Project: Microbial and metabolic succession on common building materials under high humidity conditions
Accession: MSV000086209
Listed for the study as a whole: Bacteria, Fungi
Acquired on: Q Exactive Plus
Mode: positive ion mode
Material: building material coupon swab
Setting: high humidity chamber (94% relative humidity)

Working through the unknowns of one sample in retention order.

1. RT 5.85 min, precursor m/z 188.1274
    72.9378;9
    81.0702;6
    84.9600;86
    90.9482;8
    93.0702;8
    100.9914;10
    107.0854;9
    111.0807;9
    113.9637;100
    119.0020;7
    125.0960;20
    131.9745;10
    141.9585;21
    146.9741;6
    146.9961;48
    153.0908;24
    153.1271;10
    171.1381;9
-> Likely formula C9H14O3 ([M+NH4]+, ion C9H18NO3+). Much of the strong signal is not assigned to this ion.

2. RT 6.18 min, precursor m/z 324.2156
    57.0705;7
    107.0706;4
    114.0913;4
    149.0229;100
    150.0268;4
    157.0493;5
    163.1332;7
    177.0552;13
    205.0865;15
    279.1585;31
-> Likely Dipentyl phthalate, CCCCCOC(=O)c1ccccc1C(=O)OCCCCC or a close isomer (C18H26O4, [M+NH4]+). Likely class: Benzene and substituted derivatives. Confidence 0.87.
Peak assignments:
  57.0705 C4H9+
  107.0706 C4H11O3+
  149.0229 C8H5O3+
  157.0493 C7H9O4+
  163.1332 C8H19O3+
  177.0552 C10H9O3+
  279.1585 C16H23O4+ (C2H7N lost)
Chance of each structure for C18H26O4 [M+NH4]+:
  Dipentyl phthalate, CCCCCOC(=O)c1ccccc1C(=O)OCCCCC, p=0.30
  Decyl hydrogen phthalate, CCCCCCCCCCOC(=O)c1ccccc1C(=O)O, p=0.03
  none of these, p=0.67

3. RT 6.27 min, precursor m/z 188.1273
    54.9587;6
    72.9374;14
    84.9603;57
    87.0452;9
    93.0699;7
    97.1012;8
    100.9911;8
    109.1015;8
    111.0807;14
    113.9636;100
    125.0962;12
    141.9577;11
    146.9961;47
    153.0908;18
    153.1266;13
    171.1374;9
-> Likely formula C9H14O3 ([M+NH4]+, ion C9H18NO3+). Much of the strong signal is not assigned to this ion.

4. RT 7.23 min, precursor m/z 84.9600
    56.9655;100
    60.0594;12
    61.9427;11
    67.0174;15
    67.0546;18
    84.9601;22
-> Precursor loses CO to 56.9655. No confident formula. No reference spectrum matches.

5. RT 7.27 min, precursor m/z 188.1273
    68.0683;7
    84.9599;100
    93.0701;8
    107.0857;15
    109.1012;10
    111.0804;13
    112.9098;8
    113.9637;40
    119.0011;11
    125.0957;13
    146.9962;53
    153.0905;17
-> Likely formula C9H14O3 ([M+NH4]+, ion C9H18NO3+). Much of the strong signal is not assigned to this ion.

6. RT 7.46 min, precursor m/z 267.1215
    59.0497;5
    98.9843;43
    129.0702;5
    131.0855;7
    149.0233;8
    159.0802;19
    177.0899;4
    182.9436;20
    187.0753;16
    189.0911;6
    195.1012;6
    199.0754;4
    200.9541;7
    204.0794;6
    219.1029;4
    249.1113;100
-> Likely formula C14H18O5 ([M+H]+, ion C14H19O5+). This scan alone may not settle the call. Confidence 0.81.
Peak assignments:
  59.0497 C3H7O+
  129.0702 C10H9+
  131.0855 C10H11+
  149.0233 C8H5O3+
  159.0802 C11H11O+
  177.0899 C11H13O2+ (C3H6O3 lost)
  187.0753 C12H11O2+ (C2H8O3 lost)
  189.0911 C12H13O2+ (C2H6O3 lost)
  195.1012 C11H15O3+ (C3H4O2 lost)
  199.0754 C13H11O2+ (CH8O3 lost)
  219.1029 C13H15O3+ (CH4O2 lost)
  249.1113 C14H17O4+ (H2O lost)

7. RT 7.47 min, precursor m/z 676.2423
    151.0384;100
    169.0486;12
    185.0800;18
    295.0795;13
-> Likely formula C29H38O17 ([M+NH4]+, ion C29H42NO17+). Likely class: Tannins. Confidence 0.89.
Peak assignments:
  151.0384 C8H7O3+
  169.0486 C8H9O4+
  185.0800 C9H13O4+
  295.0795 C14H15O7+

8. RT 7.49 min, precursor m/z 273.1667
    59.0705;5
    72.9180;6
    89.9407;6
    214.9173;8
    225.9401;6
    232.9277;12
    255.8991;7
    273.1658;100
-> Tentative composition C12H26NaO5+. Another ion of the same compound would help confirm this.

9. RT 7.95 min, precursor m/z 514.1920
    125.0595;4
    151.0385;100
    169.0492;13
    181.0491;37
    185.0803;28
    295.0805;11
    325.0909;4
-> [M+NH4]+ of C23H28O12; a weak lead is COc1cc(C(=O)OCC2OC(Oc3cc(OC)c(OC)c(OC)c3)C(O)C(O)C2O)ccc1O or something close to it. Confidence 0.52.
Peak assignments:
  125.0595 C7H9O2+
  151.0385 C8H7O3+
  169.0492 C8H9O4+
  181.0491 C9H9O4+
  185.0803 C9H13O4+
  295.0805 C14H15O7+
  325.0909 C15H17O8+
Chance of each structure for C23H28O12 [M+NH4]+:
  COc1cc(C(=O)OCC2OC(Oc3cc(OC)c(OC)c(OC)c3)C(O)C(O)C2O)ccc1O, p=0.30
  none of these, p=0.70

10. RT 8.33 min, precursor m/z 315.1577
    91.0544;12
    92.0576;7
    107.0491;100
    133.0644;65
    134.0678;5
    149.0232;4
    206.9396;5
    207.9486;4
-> [M+H]+ of C19H22O4; best candidate, uncertain: Platyphyllonol, O=C(CCc1ccc(O)cc1)CC(O)CCc1ccc(O)cc1. Likely class: Diarylheptanoids. Confidence 0.65.
Peak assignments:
  91.0544 C7H7+
  107.0491 C7H7O+
  133.0644 C9H9O+
  149.0232 C8H5O3+
Chance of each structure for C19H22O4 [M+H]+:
  Platyphyllonol, O=C(CCc1ccc(O)cc1)CC(O)CCc1ccc(O)cc1, p=0.65
  none of these, p=0.35

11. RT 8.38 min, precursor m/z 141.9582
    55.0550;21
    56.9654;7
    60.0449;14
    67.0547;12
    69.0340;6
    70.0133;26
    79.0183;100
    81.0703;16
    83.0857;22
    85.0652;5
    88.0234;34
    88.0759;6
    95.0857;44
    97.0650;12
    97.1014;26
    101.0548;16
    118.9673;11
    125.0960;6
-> No confident formula. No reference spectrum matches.

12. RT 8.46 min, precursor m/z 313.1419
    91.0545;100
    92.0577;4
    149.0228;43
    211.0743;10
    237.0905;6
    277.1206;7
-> [M+H]+ of C19H20O4; a weak lead is Benzyl butyl phthalate, CCCCOC(=O)c1ccccc1C(=O)OCc1ccccc1 or something close to it. Likely class: Benzene and substituted derivatives. Confidence 0.52.
Peak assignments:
  91.0545 C7H7+
  149.0228 C8H5O3+
  211.0743 C14H11O2+
  237.0905 C16H13O2+ (C3H8O2 lost)
  277.1206 C19H17O2+ (2 H2O lost)
Chance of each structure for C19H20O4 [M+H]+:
  Benzyl butyl phthalate, CCCCOC(=O)c1ccccc1C(=O)OCc1ccccc1, p=0.52
  none of these, p=0.48

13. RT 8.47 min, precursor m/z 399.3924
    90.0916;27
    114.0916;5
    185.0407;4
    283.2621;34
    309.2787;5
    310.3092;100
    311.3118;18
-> [M]+ of C24H51N2O2; a weak lead is CCCCCCCCCCCCCCCCC(=O)NCCC[N+](C)(C)CCO or something close to it. Likely class: Fatty Acyls. Confidence 0.51.
Peak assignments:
  90.0916 C4H12NO+
  114.0916 C6H12NO+
  283.2621 C18H35O2+
  310.3092 C20H40NO+ (C4H11NO lost)
Chance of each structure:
  2-hydroxyethyl-dimethyl-[2-(octadecanoylamino)ethyl]azanium, CCCCCCCCCCCCCCCCCC(=O)NCC[N+](C)(C)CCO as [M]+, p=0.12
  CCCCCCCCCCCCCCCCC(=O)NCCC[N+](C)(C)CCO as [M]+, p=0.11
  N-[2-[ethyl(2-hydroxyethyl)amino]ethyl]octadecanamide, CCCCCCCCCCCCCCCCCC(=O)NCCN(CC)CCO as [M+H]+, p=0.03
  none of these, p=0.74

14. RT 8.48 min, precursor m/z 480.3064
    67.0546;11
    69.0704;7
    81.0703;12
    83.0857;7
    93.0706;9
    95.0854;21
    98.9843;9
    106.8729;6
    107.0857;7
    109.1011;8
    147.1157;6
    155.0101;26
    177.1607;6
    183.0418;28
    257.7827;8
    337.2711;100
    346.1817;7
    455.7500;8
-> [M+NH4]+ of C23H43O7P; a weak lead is CCCCCC=CCC=CCCCCCCCC(=O)OCC(O)COP(=O)(O)OCC or something close to it. Likely class: Glycerophospholipids. Confidence 0.51.
Peak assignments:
  67.0546 C5H7+
  69.0704 C5H9+
  81.0703 C6H9+
  83.0857 C6H11+
  93.0706 C7H9+
  95.0854 C7H11+
  98.9843 H4O4P+
  107.0857 C8H11+
  109.1011 C8H13+
  147.1157 C11H15+
  155.0101 C3H8O5P+
  183.0418 C5H12O5P+
  337.2711 C21H37O3+
Chance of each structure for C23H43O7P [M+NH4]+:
  CCCCCC=CCC=CCCCCCCCC(=O)OCC(O)COP(=O)(O)OCC, p=0.30
  CCCCCC=CCC=CCCCCCCCC(=O)OC(CO)COP(=O)(O)OCC (in silico), p=0.04
  none of these, p=0.66

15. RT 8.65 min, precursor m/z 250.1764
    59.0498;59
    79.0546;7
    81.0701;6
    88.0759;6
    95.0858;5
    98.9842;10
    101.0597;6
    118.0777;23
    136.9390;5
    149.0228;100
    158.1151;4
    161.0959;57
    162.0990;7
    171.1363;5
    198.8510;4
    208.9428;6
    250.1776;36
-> Ion formula C13H25NNaO2+; adduct and structure open. Another ion of the same compound would help confirm this. Much of the strong signal is not assigned to this ion.

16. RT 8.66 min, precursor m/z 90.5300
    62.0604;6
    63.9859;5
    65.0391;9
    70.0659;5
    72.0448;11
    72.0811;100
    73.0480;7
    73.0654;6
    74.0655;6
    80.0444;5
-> No confident formula. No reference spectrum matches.

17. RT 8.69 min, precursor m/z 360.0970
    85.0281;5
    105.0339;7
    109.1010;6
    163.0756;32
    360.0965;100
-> Ion formula C20H14N3O4+; adduct and structure open. Another ion of the same compound would help confirm this.

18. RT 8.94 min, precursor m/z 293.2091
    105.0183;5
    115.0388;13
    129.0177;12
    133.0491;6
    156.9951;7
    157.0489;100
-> Ion formula C18H29O3+; adduct and structure open. This scan alone may not settle the call. Much of the strong signal is not assigned to this ion.

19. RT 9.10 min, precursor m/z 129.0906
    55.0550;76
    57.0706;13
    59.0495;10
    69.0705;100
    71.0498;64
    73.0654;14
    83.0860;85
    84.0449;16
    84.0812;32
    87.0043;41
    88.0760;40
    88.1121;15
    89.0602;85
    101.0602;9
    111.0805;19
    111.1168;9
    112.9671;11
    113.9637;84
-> Precursor loses H2O to 111.0805, CH2O2 to 83.0860, C2H4O2 to 69.0705. Fragments with one fitting formula: 89.0602 C4H9O2+, 88.0760 C4H10NO+, 84.0812 C5H10N+, 84.0449 C4H6NO+, 83.0860 C6H11+, 69.0705 C5H9+, 59.0495 C3H7O+, 57.0706 C4H9+, 55.0550 C4H7+. Often a marker: 89.0602 (polyethylene glycol unit), 84.0812 (lysine or pipecolate immonium), 84.0449 (glutamate or glutamine fragment); isomers are possible. No confident formula. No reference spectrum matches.

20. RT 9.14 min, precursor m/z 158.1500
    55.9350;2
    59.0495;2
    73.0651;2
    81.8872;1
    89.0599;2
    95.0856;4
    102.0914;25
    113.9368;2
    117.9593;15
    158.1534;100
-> No confident formula. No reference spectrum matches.

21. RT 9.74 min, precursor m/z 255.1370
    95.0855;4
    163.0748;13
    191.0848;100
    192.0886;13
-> Likely formula C17H18O2 ([M+H]+, ion C17H19O2+). Confidence 0.76.
Peak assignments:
  95.0855 C7H11+
  163.0748 C10H11O2+ (C7H8 lost)
  191.0848 C15H11+ (C2H8O2 lost)
Chance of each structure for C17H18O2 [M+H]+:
  9,9-bis(methoxymethyl)fluorene, COCC1(COC)c2ccccc2-c2ccccc21, p=0.48
  none of these, p=0.52

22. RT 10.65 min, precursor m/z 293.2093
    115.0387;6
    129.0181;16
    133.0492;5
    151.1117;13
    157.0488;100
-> Tentative composition C16H30NaO3+. Another ion of the same compound would help confirm this. Much of the strong signal is not assigned to this ion.

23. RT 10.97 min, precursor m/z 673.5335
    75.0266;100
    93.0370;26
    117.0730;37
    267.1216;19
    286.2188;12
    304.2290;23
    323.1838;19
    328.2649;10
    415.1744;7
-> Tentative composition C34H74NO11+. What was isolated is the M+1 isotope of that ion.

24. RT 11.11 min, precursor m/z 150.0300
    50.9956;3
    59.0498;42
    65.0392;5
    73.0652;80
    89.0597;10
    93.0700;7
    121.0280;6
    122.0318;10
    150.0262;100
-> Fragments with one fitting formula: 89.0597 C4H9O2+. No confident formula. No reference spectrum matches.

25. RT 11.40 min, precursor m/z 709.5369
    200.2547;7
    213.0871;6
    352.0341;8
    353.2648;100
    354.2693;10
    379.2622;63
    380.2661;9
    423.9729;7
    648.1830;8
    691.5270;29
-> Precursor loses H2O to 691.5270. Tentative formulas, best first: C38H78O9P+, score 0.72; C40H73N2O8+, score 0.12. The first would be C38H77O9P as [M+H]+. If C38H78O9P+: assigned ions: 691.5270 C38H76O8P+, 353.2648 C21H37O4+, 213.0871 C7H18O5P+. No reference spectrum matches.
